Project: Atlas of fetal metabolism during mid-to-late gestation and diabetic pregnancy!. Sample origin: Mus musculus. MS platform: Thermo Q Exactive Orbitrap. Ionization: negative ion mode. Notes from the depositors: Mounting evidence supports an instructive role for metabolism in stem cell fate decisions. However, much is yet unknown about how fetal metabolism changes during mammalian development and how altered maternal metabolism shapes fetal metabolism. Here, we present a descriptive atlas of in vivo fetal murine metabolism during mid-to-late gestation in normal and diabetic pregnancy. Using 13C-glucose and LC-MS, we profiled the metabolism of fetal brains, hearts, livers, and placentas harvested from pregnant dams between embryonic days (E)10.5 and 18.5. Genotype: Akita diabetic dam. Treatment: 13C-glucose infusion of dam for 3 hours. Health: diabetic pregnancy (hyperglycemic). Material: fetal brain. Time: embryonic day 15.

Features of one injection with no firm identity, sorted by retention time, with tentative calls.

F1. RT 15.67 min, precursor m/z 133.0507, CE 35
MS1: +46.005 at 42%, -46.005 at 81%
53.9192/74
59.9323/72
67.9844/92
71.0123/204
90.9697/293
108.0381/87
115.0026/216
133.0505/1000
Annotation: The ion is C5H9O4-. A better scan would help confirm this.

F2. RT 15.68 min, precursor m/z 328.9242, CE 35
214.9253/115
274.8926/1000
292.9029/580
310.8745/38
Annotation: Likely inorganic or metal-containing ion.

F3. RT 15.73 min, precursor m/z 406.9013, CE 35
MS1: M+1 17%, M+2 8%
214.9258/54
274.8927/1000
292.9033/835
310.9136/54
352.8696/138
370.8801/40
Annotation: Likely inorganic or metal-containing ion.
